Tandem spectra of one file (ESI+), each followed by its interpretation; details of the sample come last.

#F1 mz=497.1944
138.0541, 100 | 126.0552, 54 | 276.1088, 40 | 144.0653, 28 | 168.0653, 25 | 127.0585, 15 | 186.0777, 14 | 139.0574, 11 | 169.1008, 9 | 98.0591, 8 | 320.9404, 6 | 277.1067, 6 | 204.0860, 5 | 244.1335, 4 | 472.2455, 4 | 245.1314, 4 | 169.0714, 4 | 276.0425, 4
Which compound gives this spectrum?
Likely (NAG)(NAM)-None, CC(=O)NC1C(OC2C(CO)OC(O)C(NC(C)=O)C2OC(C)C(=O)O)OC(CO)C(O)C1O or a close isomer (C19H32N2O13, [M+H]+). Likely class: Organooxygen compounds. A better scan would help confirm this. Eluted at 4.8 min.
Possible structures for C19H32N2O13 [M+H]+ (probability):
  (NAG)(NAM)-None, CC(=O)NC1C(OC2C(CO)OC(O)C(NC(C)=O)C2OC(C)C(=O)O)OC(CO)C(O)C1O, p=22%
  beta-MurNAc-(1->4)-GlcpNAc, CC(=O)NC1C(O)OC(CO)C(OC2OC(CO)C(O)C(OC(C)C(=O)O)C2NC(C)=O)C1O, p=13%
  something else, p=65%
Fragment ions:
  276.1088: C11H18NO7+
  244.1335: C15H18NO2+
  204.0860: C8H14NO5+
  186.0777: C8H12NO4+
  169.1008: C13H13+
  168.0653: C8H10NO3+
  144.0653: C6H10NO3+
  138.0541: C7H8NO2+
  126.0552: C6H8NO2+
  98.0591: C5H8NO+

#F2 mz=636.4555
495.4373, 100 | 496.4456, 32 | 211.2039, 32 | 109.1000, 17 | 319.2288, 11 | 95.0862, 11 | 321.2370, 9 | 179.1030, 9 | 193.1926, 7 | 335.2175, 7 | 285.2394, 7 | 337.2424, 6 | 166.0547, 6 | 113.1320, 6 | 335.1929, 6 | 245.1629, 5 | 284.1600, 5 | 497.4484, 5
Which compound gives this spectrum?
Ion formula probably C33H67NO8P+. Likely class: Glycerophospholipids. Eluted at 11.0 min.
Fragment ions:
  495.4373: C31H59O4+
  319.2288: C20H31O3+
  285.2394: C17H33O3+
  284.1600: C11H27NO5P+
  211.2039: C14H27O+
  113.1320: C8H17+
  109.1000: C8H13+
  95.0862: C7H11+

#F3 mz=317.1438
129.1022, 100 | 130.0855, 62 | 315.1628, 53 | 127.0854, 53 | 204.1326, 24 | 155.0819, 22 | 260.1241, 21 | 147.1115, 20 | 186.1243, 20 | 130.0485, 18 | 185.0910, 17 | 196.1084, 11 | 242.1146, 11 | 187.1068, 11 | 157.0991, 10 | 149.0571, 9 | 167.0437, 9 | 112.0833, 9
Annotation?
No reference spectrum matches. No formula scored well. Low-mass fragments fit 147.1115 C6H15N2O2+. Eluted at 1.8 min.

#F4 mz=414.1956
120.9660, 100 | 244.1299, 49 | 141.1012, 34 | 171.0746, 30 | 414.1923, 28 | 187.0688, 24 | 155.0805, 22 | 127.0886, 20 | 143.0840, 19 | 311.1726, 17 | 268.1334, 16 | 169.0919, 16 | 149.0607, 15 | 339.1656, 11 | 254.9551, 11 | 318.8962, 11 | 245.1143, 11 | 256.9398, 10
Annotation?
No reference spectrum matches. No formula scored well. Losses from the precursor: C2H5NO2 to 339.1656. Eluted at 4.9 min.

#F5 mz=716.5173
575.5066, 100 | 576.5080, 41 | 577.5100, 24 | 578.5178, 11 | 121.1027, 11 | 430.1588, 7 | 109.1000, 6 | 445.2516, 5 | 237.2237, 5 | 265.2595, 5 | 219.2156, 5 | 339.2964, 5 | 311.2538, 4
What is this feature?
Likely formula C39H74NO8P ([M+H]+, ion C39H75NO8P+). Likely class: Glycerophospholipids. Eluted at 11.3 min.
Fragment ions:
  578.5178: C36H68NO4+
  575.5066: C37H67O4+
  237.2237: C16H29O+
  121.1027: C9H13+
  109.1000: C8H13+

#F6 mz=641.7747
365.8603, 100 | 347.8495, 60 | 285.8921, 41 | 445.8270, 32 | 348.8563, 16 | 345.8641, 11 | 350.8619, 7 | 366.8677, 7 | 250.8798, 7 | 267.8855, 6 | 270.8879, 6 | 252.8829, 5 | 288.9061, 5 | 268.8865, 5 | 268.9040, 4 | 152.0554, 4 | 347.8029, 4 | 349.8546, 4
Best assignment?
Reads as inorganic or metal-containing ion. Eluted at 4.2 min.

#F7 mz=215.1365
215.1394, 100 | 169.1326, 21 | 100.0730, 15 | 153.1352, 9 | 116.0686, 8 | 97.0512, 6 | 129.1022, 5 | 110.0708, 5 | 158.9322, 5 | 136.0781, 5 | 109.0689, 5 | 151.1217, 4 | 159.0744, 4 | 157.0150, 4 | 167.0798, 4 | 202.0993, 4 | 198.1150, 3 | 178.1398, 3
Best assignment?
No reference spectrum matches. No formula scored well. Losses from the precursor: CH2O2 to 169.1326, C4H8 to 159.0744, CH2O2 + H2O to 151.1217. Eluted at 3.1 min.

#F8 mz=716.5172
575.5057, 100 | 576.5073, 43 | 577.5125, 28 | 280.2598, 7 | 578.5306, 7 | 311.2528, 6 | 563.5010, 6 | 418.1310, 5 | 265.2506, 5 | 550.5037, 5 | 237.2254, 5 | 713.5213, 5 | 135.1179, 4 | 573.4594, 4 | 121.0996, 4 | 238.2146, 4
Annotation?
Likely the lipid PE 34:2 (C39H74NO8P, [M+H]+). Eluted at 11.3 min.
Fragment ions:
  575.5057: C37H67O4+
  550.5037: C38H64NO+
  265.2506: C18H33O+
  238.2146: C15H28NO+
  135.1179: C10H15+
  121.0996: C9H13+

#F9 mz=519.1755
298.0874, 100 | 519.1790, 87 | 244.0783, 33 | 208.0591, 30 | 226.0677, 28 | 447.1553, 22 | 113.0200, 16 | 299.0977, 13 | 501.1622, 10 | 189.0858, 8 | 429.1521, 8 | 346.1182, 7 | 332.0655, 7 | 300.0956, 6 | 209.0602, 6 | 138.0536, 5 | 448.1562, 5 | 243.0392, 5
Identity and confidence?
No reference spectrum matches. Tentative formulas, best first: C26H28N2NaO8+, score 0.14. Eluted at 6.1 min.

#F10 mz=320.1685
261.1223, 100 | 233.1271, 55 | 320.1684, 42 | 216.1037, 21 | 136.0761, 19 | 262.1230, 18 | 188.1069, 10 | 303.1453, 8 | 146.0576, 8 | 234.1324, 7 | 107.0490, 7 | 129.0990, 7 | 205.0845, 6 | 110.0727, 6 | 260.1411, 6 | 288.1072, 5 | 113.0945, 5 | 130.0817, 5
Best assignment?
[M+H]+ of C15H21N5O3; a weak lead is N=C(N)NCCCC1NC(=O)C(Cc2ccc(O)cc2)NC1=O or something close to it. A better scan would help confirm this. Eluted at 6.1 min.
Possible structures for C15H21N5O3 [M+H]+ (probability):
  N=C(N)NCCCC1NC(=O)C(Cc2ccc(O)cc2)NC1=O, p=56%
  something else, p=44%
Fragment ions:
  320.1684: C15H22N5O3+ (precursor)
  303.1453: C15H19N4O3+
  261.1223: C14H17N2O3+
  260.1411: C14H18N3O2+
  233.1271: C13H17N2O2+
  216.1037: C13H14NO2+
  188.1069: C12H14NO+
  146.0576: C4H8N3O3+
  136.0761: C8H10NO+
  107.0490: C7H7O+

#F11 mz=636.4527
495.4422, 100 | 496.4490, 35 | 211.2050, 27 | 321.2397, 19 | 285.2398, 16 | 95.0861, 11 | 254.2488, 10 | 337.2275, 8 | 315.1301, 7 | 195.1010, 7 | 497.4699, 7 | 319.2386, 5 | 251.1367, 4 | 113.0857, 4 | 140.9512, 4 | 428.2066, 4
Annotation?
Ion formula probably C33H67NO8P+. A better scan would help confirm this. Eluted at 10.9 min.
Fragment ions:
  495.4422: C31H59O4+
  321.2397: C20H33O3+
  285.2398: C17H33O3+
  254.2488: C16H32NO+
  211.2050: C14H27O+
  195.1010: C11H15O3+
  95.0861: C7H11+

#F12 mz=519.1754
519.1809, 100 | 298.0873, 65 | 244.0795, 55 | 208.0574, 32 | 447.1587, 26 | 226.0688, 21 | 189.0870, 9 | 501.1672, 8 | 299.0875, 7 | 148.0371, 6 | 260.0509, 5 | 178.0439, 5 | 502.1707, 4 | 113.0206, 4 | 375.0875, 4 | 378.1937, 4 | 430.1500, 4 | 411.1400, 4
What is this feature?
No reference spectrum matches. Tentative formulas, best first: C20H31N4O10S+, score 0.09. Losses from the precursor: H2O to 501.1672. Eluted at 6.1 min.

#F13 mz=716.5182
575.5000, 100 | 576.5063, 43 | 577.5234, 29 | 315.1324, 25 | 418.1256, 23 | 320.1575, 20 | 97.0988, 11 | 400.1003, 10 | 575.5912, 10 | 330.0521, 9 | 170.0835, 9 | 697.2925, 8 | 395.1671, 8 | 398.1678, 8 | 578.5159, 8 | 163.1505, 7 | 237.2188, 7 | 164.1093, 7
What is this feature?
Likely the lipid PE 34:2 (C39H74NO8P, [M+H]+). Eluted at 10.8 min.
Fragment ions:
  578.5159: C36H68NO4+
  577.5234: C37H69O4+
  575.5000: C37H67O4+
  237.2188: C16H29O+

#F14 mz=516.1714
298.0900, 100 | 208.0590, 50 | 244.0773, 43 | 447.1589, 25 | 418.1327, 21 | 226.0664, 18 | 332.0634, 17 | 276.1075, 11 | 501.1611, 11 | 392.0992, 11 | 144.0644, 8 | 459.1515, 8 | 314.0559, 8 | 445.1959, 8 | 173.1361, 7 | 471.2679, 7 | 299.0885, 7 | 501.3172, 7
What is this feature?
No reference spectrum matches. No formula scored well. Eluted at 6.3 min.

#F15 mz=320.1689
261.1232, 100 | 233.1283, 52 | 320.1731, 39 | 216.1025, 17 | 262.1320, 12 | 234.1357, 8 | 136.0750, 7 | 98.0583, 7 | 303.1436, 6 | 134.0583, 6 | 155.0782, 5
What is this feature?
[M+H]+ of C15H21N5O3; a weak lead is N=C(N)NCCCC1NC(=O)C(Cc2ccc(O)cc2)NC1=O or something close to it. Eluted at 6.2 min.
Possible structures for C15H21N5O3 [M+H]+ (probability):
  N=C(N)NCCCC1NC(=O)C(Cc2ccc(O)cc2)NC1=O, p=65%
  something else, p=35%
Fragment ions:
  320.1731: C15H22N5O3+ (precursor)
  303.1436: C15H19N4O3+
  262.1320: C12H16N5O2+
  261.1232: C14H17N2O3+
  234.1357: C11H16N5O+
  233.1283: C13H17N2O2+
  216.1025: C13H14NO2+
  136.0750: C8H10NO+

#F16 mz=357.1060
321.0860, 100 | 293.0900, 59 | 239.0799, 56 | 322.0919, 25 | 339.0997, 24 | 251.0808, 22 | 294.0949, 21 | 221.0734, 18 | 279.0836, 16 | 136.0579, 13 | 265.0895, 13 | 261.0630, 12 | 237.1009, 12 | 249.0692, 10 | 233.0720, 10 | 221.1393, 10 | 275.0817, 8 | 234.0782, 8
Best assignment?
Ion formula probably C16H16F3N2O4+. Eluted at 10.1 min.
Fragment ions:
  321.0860: C16H12F3N2O2+
  293.0900: C15H12F3N2O+
  265.0895: C14H14FO4+
  261.0630: C14H8F3N2+
  136.0579: C5H8F2NO+

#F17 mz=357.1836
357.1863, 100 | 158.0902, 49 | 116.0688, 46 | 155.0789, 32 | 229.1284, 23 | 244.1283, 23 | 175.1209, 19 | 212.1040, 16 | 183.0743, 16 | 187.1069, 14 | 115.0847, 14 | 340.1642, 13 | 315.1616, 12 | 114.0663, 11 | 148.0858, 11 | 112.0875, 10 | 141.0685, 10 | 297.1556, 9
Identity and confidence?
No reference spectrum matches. No formula scored well. Low-mass fragments fit 116.0688 C5H10NO2+, 115.0847 C5H11N2O+. Eluted at 3.0 min.

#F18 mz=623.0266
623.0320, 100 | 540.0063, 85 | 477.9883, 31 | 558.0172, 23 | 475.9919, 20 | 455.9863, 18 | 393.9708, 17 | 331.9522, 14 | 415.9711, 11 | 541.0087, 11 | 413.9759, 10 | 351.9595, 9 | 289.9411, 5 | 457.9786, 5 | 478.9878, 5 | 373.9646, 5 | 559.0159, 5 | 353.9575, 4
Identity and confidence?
Reads as inorganic or metal-containing ion. Eluted at 1.7 min.

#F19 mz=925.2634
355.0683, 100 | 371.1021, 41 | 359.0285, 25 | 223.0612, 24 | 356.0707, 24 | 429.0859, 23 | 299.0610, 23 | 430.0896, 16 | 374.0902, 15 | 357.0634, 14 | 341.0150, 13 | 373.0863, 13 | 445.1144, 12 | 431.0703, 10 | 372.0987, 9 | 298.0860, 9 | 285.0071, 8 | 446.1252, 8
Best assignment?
Reads as siloxane background ion. A better scan would help confirm this. Eluted at 11.1 min.

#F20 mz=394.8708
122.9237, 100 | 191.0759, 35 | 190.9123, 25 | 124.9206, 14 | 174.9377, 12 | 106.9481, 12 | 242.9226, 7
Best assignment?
Reads as inorganic or metal-containing ion. Eluted at 1.2 min.

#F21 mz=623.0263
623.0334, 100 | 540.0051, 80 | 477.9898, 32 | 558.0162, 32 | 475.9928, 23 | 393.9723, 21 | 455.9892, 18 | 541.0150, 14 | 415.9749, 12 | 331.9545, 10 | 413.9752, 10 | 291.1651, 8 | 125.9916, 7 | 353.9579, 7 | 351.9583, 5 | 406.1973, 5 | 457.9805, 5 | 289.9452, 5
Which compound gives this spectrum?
Reads as inorganic or metal-containing ion. Eluted at 1.4 min.

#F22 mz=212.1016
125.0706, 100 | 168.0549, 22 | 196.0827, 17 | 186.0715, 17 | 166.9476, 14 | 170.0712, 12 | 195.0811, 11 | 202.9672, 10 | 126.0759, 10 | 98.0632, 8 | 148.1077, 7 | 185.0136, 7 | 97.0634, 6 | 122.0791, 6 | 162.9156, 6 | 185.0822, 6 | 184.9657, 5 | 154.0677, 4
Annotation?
Likely formula C9H13N3O3 ([M+H]+, ion C9H14N3O3+). A better scan would help confirm this. Eluted at 5.8 min.
Fragment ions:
  125.0706: C6H9N2O+

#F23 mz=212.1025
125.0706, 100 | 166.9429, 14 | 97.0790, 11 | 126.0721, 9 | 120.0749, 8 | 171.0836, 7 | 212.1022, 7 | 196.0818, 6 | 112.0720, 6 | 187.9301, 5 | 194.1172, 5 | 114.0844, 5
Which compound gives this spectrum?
Likely formula C9H13N3O3 ([M+H]+, ion C9H14N3O3+). A better scan would help confirm this. Eluted at 5.1 min.
Fragment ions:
  212.1022: C9H14N3O3+ (precursor)
  125.0706: C6H9N2O+
  120.0749: C3H10N3O2+

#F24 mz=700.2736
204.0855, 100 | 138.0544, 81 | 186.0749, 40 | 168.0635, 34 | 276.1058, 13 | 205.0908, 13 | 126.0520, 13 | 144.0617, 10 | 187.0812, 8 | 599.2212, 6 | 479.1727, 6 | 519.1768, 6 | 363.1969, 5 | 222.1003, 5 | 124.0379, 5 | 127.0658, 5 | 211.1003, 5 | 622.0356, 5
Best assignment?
[M+H]+ of C27H45N3O18; a weak lead is CC(=O)NC1C(O)OC(CO)C(OC2OC(CO)C(OC3OC(CO)C(O)C(O)C3NC(C)=O)C(OC(C)C(=O)O)C2NC(C)=O)C1O or something close to it. Likely class: Organooxygen compounds. Eluted at 6.5 min.
Possible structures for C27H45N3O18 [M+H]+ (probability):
  CC(=O)NC1C(O)OC(CO)C(OC2OC(CO)C(OC3OC(CO)C(O)C(O)C3NC(C)=O)C(OC(C)C(=O)O)C2NC(C)=O)C1O, p=41%
  something else, p=59%
Fragment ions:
  599.2212: C24H39O17+
  363.1969: C24H27O3+
  204.0855: C8H14NO5+
  186.0749: C8H12NO4+
  138.0544: C7H8NO2+
  124.0379: C6H6NO2+

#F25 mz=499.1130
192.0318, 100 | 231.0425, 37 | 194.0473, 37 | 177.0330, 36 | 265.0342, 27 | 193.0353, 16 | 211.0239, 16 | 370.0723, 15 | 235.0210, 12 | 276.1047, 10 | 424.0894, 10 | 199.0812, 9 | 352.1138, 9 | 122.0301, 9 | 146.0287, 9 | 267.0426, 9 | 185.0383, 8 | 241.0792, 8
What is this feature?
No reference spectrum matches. No formula scored well. Losses from the precursor: C5H7NO3 to 370.0723. Eluted at 10.2 min.

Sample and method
Species named by the depositors: Colostethus panamansis
Acquired on: maXis
Setting: ventral skin
Extract: ethyl acetate
Medium: R2A broth
Title: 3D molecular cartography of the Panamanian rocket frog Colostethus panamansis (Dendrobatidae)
